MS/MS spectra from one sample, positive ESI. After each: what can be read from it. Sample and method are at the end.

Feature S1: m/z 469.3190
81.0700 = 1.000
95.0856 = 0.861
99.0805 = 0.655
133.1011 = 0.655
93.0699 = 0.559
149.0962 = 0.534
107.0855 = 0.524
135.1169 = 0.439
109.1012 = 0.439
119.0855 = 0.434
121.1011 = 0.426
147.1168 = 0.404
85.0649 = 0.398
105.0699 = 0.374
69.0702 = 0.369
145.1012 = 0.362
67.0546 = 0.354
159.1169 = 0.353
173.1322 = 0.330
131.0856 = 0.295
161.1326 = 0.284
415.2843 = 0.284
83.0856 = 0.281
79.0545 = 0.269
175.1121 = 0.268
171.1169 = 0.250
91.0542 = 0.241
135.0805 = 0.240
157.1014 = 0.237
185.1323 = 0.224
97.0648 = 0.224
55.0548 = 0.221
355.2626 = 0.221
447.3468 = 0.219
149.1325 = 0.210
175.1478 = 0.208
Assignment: Candidate ion formulas, none certain: C26H45O7+ 0.14. Small ions: 135.1169 C10H15+, 133.1011 C10H13+, 119.0855 C9H11+, 109.1012 C8H13+, 107.0855 C8H11+, 95.0856 C7H11+, 93.0699 C7H9+, 81.0700 C6H9+. tR 258 s.

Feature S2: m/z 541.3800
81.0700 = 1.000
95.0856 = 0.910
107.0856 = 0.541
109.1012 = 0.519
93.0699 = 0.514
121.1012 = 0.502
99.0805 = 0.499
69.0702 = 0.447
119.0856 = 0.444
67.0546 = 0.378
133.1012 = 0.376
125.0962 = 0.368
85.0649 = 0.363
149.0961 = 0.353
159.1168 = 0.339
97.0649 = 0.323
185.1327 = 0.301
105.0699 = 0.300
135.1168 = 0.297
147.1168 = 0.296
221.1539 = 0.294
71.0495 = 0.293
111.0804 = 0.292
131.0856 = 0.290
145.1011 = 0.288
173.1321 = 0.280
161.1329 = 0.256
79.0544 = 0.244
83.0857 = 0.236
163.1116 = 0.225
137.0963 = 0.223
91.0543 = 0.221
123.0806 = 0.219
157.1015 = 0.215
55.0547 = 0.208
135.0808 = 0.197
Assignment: Small ions: 119.0856 C9H11+, 109.1012 C8H13+, 107.0856 C8H11+, 95.0856 C7H11+, 93.0699 C7H9+, 81.0700 C6H9+, 69.0702 C5H9+, 67.0546 C5H7+. tR 260 s.

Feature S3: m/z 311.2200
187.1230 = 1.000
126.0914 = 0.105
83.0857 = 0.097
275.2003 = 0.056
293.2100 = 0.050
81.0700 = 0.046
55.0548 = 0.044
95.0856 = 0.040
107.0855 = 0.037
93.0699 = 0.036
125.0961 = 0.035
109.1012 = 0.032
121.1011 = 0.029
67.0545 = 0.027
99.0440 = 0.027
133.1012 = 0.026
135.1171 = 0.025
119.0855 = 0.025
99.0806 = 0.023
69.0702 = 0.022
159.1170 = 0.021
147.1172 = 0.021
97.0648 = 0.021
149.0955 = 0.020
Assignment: Ion formula probably C18H31O4+. This scan alone may not settle the call. Much of the strong signal is not assigned to this ion. tR 261 s.

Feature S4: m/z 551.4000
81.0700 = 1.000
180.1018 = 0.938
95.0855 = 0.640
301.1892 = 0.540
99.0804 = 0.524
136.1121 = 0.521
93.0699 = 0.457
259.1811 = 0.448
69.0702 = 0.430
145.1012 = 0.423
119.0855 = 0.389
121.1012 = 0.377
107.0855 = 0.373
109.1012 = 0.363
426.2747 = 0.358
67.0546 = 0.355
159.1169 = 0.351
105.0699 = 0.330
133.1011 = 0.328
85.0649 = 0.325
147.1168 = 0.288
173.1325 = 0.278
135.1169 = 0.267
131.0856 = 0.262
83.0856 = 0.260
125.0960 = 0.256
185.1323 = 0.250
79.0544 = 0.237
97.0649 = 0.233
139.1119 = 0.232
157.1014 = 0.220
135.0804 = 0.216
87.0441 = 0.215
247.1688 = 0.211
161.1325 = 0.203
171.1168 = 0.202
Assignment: Small ions: 145.1012 C11H13+, 136.1121 C9H14N+, 119.0855 C9H11+, 107.0855 C8H11+, 95.0855 C7H11+, 93.0699 C7H9+, 81.0700 C6H9+, 69.0702 C5H9+. tR 272 s.

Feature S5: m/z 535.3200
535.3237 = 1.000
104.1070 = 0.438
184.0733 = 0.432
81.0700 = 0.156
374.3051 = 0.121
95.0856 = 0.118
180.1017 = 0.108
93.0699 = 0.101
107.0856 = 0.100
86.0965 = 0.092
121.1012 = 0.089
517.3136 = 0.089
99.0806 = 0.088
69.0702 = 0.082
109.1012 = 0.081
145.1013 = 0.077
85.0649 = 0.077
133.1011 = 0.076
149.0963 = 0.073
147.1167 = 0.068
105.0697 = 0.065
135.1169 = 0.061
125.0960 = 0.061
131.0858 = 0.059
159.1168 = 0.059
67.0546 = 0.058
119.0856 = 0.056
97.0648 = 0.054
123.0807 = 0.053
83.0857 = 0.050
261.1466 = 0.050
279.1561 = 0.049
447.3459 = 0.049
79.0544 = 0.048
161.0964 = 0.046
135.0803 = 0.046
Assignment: Small ions: 109.1012 C8H13+, 107.0856 C8H11+, 104.1070 C5H14NO+, 95.0856 C7H11+, 93.0699 C7H9+, 86.0965 C5H12N+, 81.0700 C6H9+, 69.0702 C5H9+. tR 273 s.

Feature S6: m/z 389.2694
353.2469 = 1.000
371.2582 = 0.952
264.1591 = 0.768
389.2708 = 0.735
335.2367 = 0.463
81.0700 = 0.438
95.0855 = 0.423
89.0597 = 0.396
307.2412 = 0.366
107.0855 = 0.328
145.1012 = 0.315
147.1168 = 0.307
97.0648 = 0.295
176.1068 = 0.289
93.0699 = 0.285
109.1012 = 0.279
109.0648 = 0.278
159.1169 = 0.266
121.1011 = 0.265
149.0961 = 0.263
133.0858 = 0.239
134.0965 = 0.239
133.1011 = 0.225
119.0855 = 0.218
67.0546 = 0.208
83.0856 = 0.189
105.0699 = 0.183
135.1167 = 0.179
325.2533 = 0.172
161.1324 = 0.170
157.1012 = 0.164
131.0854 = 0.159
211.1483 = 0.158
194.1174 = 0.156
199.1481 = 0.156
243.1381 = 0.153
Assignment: Ion C24H37O4+, likely [M+H]+ of C24H36O4; structure open. tR 276 s.
Candidates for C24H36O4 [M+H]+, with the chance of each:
- 3,12-Diketocholanic acid, CC(CCC(=O)O)C1CCC2C3CCC4CC(=O)CCC4(C)C3CC(=O)C12C: 0.34
- 7alpha-hydroxy-3-oxochol-4-en-24-oate, CC(CCC(=O)O)C1CCC2C3C(O)CC4=CC(=O)CCC4(C)C3CCC12C: 0.08
- 3,6-Diketocholanic acid, CC(CCC(=O)O)C1CCC2C3CC(=O)C4CC(=O)CCC4(C)C3CCC12C: 0.04
- CC(CCC(=O)O)C1CC(=O)C2=C3CCC4CC(O)CCC4(C)C3CCC21C: 0.04
- other: 0.50

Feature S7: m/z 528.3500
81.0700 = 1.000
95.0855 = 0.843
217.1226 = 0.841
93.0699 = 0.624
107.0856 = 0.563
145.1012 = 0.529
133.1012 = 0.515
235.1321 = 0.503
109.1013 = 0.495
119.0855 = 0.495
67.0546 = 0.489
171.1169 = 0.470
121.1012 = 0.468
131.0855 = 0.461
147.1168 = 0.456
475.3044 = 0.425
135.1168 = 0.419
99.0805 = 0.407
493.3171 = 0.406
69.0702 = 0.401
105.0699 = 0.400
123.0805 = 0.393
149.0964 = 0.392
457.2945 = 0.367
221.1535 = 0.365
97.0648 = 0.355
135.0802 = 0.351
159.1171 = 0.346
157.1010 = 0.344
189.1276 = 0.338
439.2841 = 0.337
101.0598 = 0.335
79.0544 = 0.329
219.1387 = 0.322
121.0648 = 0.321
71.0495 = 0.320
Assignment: Main product ions: 95.0855 C7H11+, 81.0700 C6H9+. Ion C28H50NO8+, likely [M+NH4]+ of C28H46O8; structure open. tR 280 s.

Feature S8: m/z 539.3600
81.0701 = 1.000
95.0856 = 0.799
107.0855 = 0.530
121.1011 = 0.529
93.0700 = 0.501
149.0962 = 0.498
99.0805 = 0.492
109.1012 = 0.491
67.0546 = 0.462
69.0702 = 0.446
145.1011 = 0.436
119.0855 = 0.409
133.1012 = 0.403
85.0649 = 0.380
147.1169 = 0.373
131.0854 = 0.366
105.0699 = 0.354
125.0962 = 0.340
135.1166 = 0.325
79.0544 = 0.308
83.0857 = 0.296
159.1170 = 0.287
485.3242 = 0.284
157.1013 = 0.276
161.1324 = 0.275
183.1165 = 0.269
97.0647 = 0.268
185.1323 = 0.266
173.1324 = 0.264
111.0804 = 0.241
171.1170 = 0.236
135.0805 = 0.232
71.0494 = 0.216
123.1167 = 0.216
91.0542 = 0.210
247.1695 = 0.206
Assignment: Ion formula probably C30H51O8+. Another ion of the same compound would help confirm this. tR 281 s.

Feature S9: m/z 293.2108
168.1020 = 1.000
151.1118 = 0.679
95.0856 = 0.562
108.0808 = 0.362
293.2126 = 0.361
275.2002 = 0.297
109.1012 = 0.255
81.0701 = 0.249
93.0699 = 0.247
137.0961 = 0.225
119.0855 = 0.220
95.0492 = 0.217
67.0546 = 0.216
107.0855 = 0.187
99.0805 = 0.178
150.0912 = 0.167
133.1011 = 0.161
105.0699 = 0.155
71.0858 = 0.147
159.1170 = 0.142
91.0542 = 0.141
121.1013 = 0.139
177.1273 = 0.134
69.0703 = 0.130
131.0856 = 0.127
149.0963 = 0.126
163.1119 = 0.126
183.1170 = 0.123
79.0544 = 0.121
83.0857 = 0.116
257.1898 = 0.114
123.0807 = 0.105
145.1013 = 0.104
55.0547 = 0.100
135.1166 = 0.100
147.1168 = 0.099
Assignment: Ion formula C18H29O3+; adduct and structure open. tR 282 s.

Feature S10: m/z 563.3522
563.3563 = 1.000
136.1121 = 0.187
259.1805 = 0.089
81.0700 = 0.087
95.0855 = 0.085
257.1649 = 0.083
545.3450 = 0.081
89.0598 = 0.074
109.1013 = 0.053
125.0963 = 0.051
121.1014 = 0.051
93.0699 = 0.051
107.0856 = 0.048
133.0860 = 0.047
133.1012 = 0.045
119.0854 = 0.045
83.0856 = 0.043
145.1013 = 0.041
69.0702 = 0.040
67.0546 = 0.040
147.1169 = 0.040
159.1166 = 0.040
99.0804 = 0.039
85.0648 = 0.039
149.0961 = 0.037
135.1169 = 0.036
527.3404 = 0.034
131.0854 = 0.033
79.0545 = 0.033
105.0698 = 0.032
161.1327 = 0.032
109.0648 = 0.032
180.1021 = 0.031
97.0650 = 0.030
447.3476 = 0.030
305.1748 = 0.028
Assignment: Candidate ion formulas, none certain: C27H51N2O10+ 0.38. Small ions: 136.1121 C9H14N+, 133.1012 C10H13+, 109.1013 C8H13+, 107.0856 C8H11+, 95.0855 C7H11+, 93.0699 C7H9+, 89.0598 C4H9O2+, 81.0700 C6H9+. tR 285 s.

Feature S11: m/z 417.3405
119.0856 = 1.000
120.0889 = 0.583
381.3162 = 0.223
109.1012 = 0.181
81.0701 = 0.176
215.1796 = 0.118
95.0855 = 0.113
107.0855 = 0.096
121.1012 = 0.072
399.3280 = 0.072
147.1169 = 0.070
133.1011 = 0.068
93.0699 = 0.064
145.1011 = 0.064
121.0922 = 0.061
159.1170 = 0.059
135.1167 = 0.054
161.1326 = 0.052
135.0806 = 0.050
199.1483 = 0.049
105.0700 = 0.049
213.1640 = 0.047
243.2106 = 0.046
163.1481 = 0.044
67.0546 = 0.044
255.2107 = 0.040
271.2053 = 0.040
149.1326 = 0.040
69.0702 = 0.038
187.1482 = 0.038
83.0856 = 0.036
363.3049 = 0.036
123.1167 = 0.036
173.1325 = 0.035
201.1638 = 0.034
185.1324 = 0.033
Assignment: Small ions: 147.1169 C11H15+, 133.1011 C10H13+, 119.0856 C9H11+, 109.1012 C8H13+, 107.0855 C8H11+, 95.0855 C7H11+, 93.0699 C7H9+, 81.0701 C6H9+. tR 288 s.

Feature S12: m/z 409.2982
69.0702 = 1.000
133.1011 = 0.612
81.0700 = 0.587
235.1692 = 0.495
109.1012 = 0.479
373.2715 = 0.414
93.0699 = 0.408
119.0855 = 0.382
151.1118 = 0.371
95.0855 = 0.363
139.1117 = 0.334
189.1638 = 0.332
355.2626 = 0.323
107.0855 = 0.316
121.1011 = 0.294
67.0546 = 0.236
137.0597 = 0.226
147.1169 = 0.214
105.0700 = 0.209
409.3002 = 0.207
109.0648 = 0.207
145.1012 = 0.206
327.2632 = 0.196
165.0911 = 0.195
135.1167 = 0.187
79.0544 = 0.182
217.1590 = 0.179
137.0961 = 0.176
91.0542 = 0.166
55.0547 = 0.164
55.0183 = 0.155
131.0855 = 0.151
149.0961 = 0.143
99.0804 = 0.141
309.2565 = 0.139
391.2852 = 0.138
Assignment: Candidate ion formulas, none certain: C23H42N2O2P+ 0.09. Small ions: 133.1011 C10H13+, 119.0855 C9H11+, 109.1012 C8H13+, 107.0855 C8H11+, 95.0855 C7H11+, 93.0699 C7H9+, 81.0700 C6H9+, 69.0702 C5H9+. tR 291 s.

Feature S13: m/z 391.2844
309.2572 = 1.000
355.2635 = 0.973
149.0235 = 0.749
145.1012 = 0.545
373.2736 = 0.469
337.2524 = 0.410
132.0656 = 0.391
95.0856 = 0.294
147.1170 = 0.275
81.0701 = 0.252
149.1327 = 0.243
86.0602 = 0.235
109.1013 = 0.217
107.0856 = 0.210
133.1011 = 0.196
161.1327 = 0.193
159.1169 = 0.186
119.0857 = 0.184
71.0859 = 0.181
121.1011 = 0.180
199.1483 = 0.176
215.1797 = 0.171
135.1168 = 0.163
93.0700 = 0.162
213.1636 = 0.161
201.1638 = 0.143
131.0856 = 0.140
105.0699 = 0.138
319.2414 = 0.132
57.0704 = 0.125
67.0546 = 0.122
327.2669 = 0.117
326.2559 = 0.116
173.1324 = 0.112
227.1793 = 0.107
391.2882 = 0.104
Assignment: Main product ions: 355.2635 C24H35O2+, 309.2572 C23H33+, 149.0235 C8H5O3+, 145.1012 C11H13+. Likely 12-Ketolithocholic acid, CC(CCC(=O)O)C1CCC2C3CCC4CC(O)CCC4(C)C3CC(=O)C12C or a close isomer (C24H38O4, [M+H]+). tR 298 s.
Candidates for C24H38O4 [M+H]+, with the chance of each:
- 12-Ketolithocholic acid, CC(CCC(=O)O)C1CCC2C3CCC4CC(O)CCC4(C)C3CC(=O)C12C: 0.28
- 3beta-Hydroxy-11-oxo-5beta-cholan-24-oic Acid, CC(CCC(=O)O)C1CCC2C3CCC4CC(O)CCC4(C)C3C(=O)CC12C: 0.12
- 3alpha,7beta-Dihydroxy-5beta-chol-22-en-24-oic Acid, CC(C=CC(=O)O)C1CCC2C3C(O)CC4CC(O)CCC4(C)C3CCC12C: 0.06
- 7beta-Hydroxy-12-oxo-5beta-cholan-24-oic Acid, CC(CCC(=O)O)C1CCC2C3C(O)CC4CCCCC4(C)C3CC(=O)C12C: 0.05
- other: 0.49

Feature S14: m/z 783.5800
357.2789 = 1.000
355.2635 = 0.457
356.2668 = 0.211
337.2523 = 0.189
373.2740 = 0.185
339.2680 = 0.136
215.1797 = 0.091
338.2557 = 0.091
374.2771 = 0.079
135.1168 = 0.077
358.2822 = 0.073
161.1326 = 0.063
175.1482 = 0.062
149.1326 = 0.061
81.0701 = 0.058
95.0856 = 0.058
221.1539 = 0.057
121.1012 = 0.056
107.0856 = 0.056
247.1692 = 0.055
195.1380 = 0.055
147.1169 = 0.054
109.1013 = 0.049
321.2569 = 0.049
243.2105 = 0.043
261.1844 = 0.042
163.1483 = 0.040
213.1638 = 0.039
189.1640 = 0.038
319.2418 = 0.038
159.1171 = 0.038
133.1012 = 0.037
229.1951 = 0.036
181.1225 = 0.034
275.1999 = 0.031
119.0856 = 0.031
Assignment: Peaks explained: 357.2789 C24H37O2+, 355.2635 C24H35O2+, 337.2523 C24H33O+. Ion formula probably C48H79O8+. tR 299 s.
Candidates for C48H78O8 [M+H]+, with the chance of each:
- CC(CCC(=O)O)C1CCC2C3C(O)CC4CC(OC(=O)CCC(C)C5CCC6C7C(O)CC8CC(O)CCC8(C)C7CC(O)C56C)CCC4(C)C3CCC12C: 0.08
- CC(CCC(=O)OC1CCC2(C)C(C1)CC(O)C1C2CC(O)C2(C)C(C(C)CCC(=O)O)CCC12)C1CCC2C3CCC4CC(O)CCC4(C)C3CC(O)C12C: 0.03
- other: 0.89

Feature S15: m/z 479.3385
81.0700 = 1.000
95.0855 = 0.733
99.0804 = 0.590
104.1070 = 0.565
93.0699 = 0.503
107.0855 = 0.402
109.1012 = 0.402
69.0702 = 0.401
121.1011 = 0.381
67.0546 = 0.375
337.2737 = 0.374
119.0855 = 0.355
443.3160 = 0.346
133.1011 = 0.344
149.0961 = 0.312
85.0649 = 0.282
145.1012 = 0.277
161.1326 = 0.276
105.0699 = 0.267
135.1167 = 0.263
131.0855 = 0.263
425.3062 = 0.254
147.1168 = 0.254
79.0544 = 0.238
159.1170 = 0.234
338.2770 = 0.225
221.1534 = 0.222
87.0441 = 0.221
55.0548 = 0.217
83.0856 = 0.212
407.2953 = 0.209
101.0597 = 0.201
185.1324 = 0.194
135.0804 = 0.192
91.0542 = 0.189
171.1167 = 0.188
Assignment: Ion C28H47O6+, likely [M+H]+ of C28H46O6; structure open. tR 300 s.

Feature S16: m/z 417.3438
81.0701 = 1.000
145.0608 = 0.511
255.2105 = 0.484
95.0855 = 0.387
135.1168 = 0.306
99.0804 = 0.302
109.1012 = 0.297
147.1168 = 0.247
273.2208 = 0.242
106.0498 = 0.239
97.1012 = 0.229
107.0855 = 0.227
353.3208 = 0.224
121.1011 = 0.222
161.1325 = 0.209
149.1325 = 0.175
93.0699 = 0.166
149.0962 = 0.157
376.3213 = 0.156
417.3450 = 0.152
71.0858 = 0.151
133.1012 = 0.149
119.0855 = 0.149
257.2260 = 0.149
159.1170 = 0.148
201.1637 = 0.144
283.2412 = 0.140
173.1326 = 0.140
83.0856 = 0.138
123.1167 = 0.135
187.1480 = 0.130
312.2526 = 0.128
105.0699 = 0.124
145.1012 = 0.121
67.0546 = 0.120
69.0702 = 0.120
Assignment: Small ions: 147.1168 C11H15+, 145.0608 C5H9N2O3+, 135.1168 C10H15+, 109.1012 C8H13+, 106.0498 C3H8NO3+, 97.1012 C7H13+, 95.0855 C7H11+, 81.0701 C6H9+. tR 302 s.

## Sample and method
Organism or sample type: Homo sapiens
Acquired on: Q Exactive
Extract: ethanol-water (9:1)
Material: feces
Clinical group: healthy
Method: C18 positive ESI, Q Exactive
Project: Amerindians UrbanizationGradient
